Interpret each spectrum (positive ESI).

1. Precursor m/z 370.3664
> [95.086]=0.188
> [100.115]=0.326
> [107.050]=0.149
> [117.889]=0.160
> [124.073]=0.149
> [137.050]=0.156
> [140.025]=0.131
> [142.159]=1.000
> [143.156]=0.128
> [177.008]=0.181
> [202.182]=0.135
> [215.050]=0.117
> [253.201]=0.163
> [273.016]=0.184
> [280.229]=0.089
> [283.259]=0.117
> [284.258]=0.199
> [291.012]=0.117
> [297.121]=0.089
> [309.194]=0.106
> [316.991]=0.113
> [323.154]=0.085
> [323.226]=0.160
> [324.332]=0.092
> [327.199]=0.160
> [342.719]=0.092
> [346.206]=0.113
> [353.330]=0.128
Tentative composition C23H48NO2+. Much of the strong signal is not assigned to this ion. RT 369 s.

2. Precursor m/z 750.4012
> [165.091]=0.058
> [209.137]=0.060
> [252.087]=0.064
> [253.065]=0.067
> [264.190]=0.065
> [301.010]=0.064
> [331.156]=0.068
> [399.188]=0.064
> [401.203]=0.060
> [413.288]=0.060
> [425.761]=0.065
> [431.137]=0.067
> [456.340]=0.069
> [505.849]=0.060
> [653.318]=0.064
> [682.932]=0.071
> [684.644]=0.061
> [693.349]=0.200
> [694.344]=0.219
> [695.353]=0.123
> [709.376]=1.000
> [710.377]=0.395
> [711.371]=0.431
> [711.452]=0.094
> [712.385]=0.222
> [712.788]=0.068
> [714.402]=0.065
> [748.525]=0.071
Mass differences fit C4H8 to 694.344. Formula candidates: C46H56NO8+ (score 0.09, explains 82%). RT 470 s.

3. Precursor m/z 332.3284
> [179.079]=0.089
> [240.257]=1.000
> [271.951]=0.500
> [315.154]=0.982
Tentative composition C23H42N+. A better scan would help confirm this. RT 464 s.

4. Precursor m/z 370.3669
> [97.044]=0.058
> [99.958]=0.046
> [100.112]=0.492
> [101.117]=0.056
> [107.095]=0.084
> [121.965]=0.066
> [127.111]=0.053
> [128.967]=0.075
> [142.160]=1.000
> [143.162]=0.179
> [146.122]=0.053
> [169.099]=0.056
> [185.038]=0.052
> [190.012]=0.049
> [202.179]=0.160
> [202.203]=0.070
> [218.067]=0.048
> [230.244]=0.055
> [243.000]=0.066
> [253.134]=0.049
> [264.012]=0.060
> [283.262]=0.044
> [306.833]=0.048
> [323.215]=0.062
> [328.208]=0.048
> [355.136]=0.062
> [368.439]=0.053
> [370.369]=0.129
Tentative composition C23H48NO2+. Confidence 0.78. RT 367 s.
Fragment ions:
100.112: C6H14N+
127.111: C8H15O+
142.160: C9H20N+
202.179: C11H24NO2+
283.262: C18H35O2+ (C5H13N lost)
370.369: C23H48NO2+ (precursor)

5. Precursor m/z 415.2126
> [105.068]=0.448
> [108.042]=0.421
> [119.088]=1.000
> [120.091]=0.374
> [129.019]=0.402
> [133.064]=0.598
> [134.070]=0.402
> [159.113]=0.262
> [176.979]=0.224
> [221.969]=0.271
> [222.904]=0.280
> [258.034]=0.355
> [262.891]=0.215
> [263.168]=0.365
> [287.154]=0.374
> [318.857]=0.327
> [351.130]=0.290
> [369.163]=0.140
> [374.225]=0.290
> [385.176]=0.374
Tentative composition C24H31O6+. A better scan would help confirm this. Much of the strong signal is not assigned to this ion. RT 341 s.

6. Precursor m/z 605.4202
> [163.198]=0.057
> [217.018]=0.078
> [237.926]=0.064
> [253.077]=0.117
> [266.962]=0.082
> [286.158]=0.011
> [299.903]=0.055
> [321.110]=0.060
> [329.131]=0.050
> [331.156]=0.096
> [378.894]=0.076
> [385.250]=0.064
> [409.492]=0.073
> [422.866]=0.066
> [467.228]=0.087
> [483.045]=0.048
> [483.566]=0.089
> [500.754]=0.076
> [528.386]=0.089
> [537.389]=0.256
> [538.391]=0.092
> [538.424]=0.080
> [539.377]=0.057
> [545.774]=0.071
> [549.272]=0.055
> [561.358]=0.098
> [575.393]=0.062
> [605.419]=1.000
Tentative composition C30H62NaO10+. This ion alone may not settle the call. RT 389 s.

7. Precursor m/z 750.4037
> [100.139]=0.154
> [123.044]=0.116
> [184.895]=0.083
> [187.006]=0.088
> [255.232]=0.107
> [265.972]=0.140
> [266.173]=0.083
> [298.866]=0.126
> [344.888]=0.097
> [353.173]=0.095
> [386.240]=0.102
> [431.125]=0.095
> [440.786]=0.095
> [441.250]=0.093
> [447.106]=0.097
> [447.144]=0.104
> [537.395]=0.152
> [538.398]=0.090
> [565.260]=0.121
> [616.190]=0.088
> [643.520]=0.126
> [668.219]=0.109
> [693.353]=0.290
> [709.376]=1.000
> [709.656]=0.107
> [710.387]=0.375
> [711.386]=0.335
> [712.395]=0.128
Formula candidates: C39H60NO13+ (score 0.19, explains 71%). RT 463 s.

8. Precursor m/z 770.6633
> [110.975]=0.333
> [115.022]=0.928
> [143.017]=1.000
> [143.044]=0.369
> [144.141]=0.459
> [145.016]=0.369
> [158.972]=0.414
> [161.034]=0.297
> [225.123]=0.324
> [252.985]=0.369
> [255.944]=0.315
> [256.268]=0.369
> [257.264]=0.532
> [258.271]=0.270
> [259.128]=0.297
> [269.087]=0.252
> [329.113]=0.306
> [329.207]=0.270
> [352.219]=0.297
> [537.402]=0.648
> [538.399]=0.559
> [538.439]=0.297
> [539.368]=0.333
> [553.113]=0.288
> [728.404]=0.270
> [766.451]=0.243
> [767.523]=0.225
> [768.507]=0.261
Tentative composition C49H88NO5+. Much of the strong signal is not assigned to this ion. RT 421 s.

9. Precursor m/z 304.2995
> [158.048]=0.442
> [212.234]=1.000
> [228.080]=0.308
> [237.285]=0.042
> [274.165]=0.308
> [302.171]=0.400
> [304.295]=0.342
Tentative composition C21H38N+. Much of the strong signal is not assigned to this ion. RT 467 s.

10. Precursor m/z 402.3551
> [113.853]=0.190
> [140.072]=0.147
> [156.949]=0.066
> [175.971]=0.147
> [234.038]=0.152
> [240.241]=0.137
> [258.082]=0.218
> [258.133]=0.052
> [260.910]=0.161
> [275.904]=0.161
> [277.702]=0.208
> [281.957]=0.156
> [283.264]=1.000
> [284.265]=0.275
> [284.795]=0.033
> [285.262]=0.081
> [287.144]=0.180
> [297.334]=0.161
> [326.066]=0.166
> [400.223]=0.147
Tentative composition C23H48NO4+. A better scan would help confirm this. Much of the strong signal is not assigned to this ion. RT 353 s.

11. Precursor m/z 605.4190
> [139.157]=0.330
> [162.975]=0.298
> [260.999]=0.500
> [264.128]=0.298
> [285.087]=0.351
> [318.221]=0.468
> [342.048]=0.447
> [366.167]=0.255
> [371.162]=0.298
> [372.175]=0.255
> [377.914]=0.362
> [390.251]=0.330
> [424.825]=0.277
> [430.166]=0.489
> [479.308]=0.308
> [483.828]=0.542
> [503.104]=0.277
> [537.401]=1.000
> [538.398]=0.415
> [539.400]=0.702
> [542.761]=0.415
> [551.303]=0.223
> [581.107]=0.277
Tentative composition C30H62NaO10+. This ion alone may not settle the call. Much of the strong signal is not assigned to this ion. RT 385 s.

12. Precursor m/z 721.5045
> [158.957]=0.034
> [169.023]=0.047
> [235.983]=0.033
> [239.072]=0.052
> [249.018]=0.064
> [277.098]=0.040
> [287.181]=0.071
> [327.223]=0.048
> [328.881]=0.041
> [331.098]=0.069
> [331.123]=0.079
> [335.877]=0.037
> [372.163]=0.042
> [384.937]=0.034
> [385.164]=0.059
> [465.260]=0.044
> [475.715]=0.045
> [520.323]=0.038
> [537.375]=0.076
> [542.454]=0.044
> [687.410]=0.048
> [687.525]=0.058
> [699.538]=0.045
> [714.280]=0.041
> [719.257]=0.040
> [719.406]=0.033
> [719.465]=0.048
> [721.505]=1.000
Mass differences fit H2S to 687.525. Low-mass fragments fit 169.023 C6H5N2O4+. RT 420 s.

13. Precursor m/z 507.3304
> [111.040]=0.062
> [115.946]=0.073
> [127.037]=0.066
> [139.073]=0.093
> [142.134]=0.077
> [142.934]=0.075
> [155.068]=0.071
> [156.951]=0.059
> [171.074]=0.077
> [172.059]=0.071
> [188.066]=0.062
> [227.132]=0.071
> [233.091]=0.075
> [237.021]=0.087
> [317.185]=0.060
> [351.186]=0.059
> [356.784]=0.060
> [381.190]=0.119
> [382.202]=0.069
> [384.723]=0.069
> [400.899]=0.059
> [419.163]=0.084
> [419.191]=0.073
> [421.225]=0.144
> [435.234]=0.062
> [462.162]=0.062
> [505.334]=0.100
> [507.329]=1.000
Tentative composition C29H47O7+. A better scan would help confirm this. RT 380 s.

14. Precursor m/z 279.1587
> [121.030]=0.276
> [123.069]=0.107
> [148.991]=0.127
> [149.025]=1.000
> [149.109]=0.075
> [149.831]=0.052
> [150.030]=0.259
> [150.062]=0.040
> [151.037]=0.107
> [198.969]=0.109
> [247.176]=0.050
Ion C16H23O4+, likely [M+H]+ of C16H22O4; structure open. Class: Benzene and substituted derivatives. Confidence 0.89. RT 379 s.
Candidates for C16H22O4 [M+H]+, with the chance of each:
Dibutyl phthalate, CCCCOC(=O)c1ccccc1C(=O)OCCCC: 44%
Diisobutyl phthalate, CC(C)COC(=O)c1ccccc1C(=O)OCC(C)C: 6%
not listed: 50%
Fragment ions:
121.030: C7H5O2+
149.025: C8H5O3+

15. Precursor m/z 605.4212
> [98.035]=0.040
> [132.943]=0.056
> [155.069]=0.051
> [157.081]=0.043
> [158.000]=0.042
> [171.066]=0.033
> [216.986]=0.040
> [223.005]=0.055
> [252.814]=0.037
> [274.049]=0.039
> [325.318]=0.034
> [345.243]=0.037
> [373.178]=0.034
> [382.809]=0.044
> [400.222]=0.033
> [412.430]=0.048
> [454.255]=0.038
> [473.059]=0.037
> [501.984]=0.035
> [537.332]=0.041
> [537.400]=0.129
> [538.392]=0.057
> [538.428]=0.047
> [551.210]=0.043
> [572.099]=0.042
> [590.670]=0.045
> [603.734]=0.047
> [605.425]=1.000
Tentative composition C30H62NaO10+. This ion alone may not settle the call. RT 387 s.

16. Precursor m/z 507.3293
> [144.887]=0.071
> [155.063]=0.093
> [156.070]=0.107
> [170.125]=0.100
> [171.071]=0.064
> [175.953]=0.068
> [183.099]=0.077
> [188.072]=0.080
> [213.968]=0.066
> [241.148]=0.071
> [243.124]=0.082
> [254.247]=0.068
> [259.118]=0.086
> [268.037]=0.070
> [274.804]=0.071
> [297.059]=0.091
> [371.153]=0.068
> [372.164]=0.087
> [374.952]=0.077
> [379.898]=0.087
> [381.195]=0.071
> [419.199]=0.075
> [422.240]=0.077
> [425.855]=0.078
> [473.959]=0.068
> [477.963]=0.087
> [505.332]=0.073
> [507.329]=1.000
Tentative composition C29H47O7+. A better scan would help confirm this. RT 383 s.

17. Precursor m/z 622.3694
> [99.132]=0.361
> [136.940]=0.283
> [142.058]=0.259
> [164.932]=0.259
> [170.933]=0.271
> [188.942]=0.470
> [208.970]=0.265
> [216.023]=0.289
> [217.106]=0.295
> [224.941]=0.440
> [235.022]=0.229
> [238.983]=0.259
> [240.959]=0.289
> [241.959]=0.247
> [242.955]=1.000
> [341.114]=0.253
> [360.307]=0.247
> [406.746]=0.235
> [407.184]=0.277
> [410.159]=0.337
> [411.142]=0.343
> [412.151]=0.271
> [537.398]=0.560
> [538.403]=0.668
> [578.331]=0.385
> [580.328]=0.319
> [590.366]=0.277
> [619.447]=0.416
Mass differences fit C3H6 to 580.328. RT 432 s.

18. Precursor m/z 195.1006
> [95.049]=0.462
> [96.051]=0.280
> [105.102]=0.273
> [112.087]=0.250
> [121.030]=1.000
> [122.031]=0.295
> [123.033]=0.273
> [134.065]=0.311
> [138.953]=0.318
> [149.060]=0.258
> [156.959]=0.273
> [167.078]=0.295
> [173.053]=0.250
Ion C11H15O3+, likely [M+H]+ of C11H14O3; structure open. Much of the strong signal is not assigned to this ion. RT 327 s.

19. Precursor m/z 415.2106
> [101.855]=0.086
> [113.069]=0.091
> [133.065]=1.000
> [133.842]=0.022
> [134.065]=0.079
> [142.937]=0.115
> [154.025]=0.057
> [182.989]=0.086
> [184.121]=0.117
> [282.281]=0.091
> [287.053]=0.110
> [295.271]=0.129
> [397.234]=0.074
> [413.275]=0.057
Tentative composition C24H31O6+. A better scan would help confirm this. Confidence 0.79. RT 347 s.
Fragment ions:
133.065: C9H9O+
287.053: C15H11O6+

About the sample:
Instrument: maXis
Method: Bruker maXis qTOF, positive ESI, C18 reversed phase LC-MS/MS
Material: natural product library compound MLS001049035
Run type: standard
Data set: NIH Natural Products Library
